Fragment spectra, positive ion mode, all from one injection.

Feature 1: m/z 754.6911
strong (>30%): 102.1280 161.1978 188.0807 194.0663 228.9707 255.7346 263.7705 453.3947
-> Tentative composition C46H92NO6+. tR 19.9 min. Energy setting: 23.

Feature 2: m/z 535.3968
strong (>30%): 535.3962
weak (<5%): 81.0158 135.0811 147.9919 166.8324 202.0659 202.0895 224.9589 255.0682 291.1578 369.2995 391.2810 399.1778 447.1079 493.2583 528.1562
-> Tentative composition C30H56NaO6+. This ion alone may not settle the call. tR 20.0 min. Energy setting: 23.

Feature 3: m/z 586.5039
strong (>30%): 89.0598 133.0859 397.3317 [C24H45O4+ (C10H23NO2 lost)] 425.3630 [C26H49O4+ (C8H19NO2 lost)] 569.4277
medium (5-30%): 63.9599 71.0853 [C5H11+] 96.9269 132.0942 [C10H12+•] 140.1314 177.1122 214.0141 243.2317 [C15H31O2+] 262.9149 415.2527
-> Tentative composition C34H68NO6+. tR 20.0 min. Energy setting: 23.

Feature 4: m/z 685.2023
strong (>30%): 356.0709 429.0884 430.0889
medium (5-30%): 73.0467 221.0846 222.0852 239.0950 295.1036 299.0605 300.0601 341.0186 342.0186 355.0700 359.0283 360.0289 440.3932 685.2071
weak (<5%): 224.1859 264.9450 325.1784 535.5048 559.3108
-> Reads as siloxane background ion. The spectrum may be mixed. tR 20.0 min. Energy setting: 23.

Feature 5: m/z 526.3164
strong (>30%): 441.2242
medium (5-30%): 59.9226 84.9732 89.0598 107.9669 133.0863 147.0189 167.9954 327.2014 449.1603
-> Unknown. tR 19.9 min. Energy setting: 23.

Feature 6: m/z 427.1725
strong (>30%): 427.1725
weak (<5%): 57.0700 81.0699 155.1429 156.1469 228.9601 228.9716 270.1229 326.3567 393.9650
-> Tentative composition C22H28NaO7+. This ion alone may not settle the call. tR 20.1 min. Energy setting: 23.

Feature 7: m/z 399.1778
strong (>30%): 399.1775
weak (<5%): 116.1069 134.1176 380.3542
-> Tentative composition C21H28NaO6+. This ion alone may not settle the call. tR 20.1 min. Energy setting: 23.

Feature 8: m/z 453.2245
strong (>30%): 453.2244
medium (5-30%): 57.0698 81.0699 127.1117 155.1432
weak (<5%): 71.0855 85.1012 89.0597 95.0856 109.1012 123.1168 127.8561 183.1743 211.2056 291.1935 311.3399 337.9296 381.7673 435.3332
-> Formula candidates: C20H38O9P+ (score 0.61, explains 75%); C25H34NaO6+ (score 0.29, explains 79%). The first would be C20H37O9P as [M+H]+. If C20H38O9P+: fragment formulas: 211.2056 C14H27O+, 183.1743 C12H23O+, 155.1432 C10H19O+, 127.1117 C8H15O+, 123.1168 C9H15+, 109.1012 C8H13+, 95.0856 C7H11+, 89.0597 C4H9O2+, 85.1012 C6H13+, 81.0699 C6H9+, 71.0855 C5H11+, 57.0698 C4H9+. The spectrum may be mixed. tR 20.0 min. Energy setting: 23.

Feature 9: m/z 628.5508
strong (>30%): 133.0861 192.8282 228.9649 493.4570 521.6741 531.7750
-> Tentative composition C37H74NO6+. A better scan would help confirm this. Some main peaks are unassigned, so the spectrum may be mixed. tR 20.0 min. Energy setting: 23.

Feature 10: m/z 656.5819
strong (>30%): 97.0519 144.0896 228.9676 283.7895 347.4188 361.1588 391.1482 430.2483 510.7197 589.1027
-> Tentative composition C39H78NO6+. A better scan would help confirm this. Some main peaks are unassigned, so the spectrum may be mixed. tR 20.0 min. Energy setting: 23.

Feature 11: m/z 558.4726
strong (>30%): 68.0793 71.0858 [C5H11+] 83.9550 89.0597 102.8550 133.0861 140.0628 [C11H8+•] 154.8220 228.9636 397.3309 [C24H45O4+ (C8H19NO2 lost)] 403.0032 541.3941
-> Tentative composition C32H64NO6+. tR 20.0 min. Energy setting: 23.

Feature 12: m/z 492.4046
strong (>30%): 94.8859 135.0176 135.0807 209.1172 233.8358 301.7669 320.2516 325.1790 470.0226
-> Tentative composition C30H54NO4+. Some main peaks are unassigned, so the spectrum may be mixed. tR 20.0 min. Energy setting: 23.

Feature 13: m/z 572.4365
strong (>30%): 89.0599 [C4H9O2+] 133.0858 [C6H13O3+] 229.2165 [C14H29O2+] 555.4107 [C28H59O10+ (NH3 lost)]
medium (5-30%): 85.1010 [C6H13+] 89.1201 107.8462 111.0075 [C5H3O3+] 128.0463 177.1119 [C8H17O4+] 190.0119 228.8702 233.7476 572.4355 [C28H62NO10+ precursor]
-> [M+NH4]+ of C28H58O10; a weak lead is CCCCCCCCCCOCCOCCOCCOCCOCCOCCOCCOCCOCCO or something close to it. Likely class: Organooxygen compounds. tR 20.0 min. Energy setting: 23.
Possible structures for C28H58O10 [M+NH4]+ (probability): CCCCCCCCCCOCCOCCOCCOCCOCCOCCOCCOCCOCCO: 0.52; CC(C)CCCCCCCOCCOCCOCCOCCOCCOCCOCCOCCOCCO: 0.04; none of these: 0.44

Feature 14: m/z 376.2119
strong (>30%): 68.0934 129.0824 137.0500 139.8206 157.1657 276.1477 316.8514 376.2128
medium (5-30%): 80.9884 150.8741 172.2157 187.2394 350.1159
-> Tentative composition C21H30NO5+. A better scan would help confirm this. Some main peaks are unassigned, so the spectrum may be mixed. tR 20.0 min. Energy setting: 23.

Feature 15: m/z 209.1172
strong (>30%): 135.0804 [C9H11O+ (C3H6O2 lost)] 209.1171 [C12H17O3+ precursor]
weak (<5%): 149.0232
-> C12H17O3+; most likely C12H16O3 as [M+H]+. No structure assigned. tR 20.0 min. Energy setting: 23.

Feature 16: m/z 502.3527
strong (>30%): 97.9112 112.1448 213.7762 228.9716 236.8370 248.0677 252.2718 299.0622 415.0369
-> Reads as siloxane background ion. A better scan would help confirm this. tR 20.0 min. Energy setting: 23.

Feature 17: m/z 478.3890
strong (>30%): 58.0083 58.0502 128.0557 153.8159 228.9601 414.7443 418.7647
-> Tentative composition C29H52NO4+. Some main peaks are unassigned, so the spectrum may be mixed. tR 20.0 min. Energy setting: 23.

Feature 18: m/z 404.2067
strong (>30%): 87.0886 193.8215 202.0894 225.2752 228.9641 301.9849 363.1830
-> Tentative composition C22H30NO6+. A better scan would help confirm this. Some main peaks are unassigned, so the spectrum may be mixed. tR 20.0 min. Energy setting: 23.

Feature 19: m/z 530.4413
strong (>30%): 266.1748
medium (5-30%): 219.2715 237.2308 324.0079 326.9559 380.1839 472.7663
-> Tentative composition C30H60NO6+. A better scan would help confirm this. Some main peaks are unassigned, so the spectrum may be mixed. tR 20.0 min. Energy setting: 23.

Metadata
Organism: Homo sapiens
Acquired on: Thermo Orbitrap Exploris 240
Study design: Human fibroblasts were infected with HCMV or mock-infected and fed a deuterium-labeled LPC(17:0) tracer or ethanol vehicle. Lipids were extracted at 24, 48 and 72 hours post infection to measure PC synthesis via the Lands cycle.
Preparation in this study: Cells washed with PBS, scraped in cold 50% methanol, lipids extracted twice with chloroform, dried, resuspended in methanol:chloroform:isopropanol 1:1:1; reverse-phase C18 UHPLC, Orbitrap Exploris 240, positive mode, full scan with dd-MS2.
Strain: HFF-hTERT fibroblasts
Time: 48 hours post infection
Material: cultured fibroblast cells
Treatment: HCMV infection (TB40/E-GFP)
Study: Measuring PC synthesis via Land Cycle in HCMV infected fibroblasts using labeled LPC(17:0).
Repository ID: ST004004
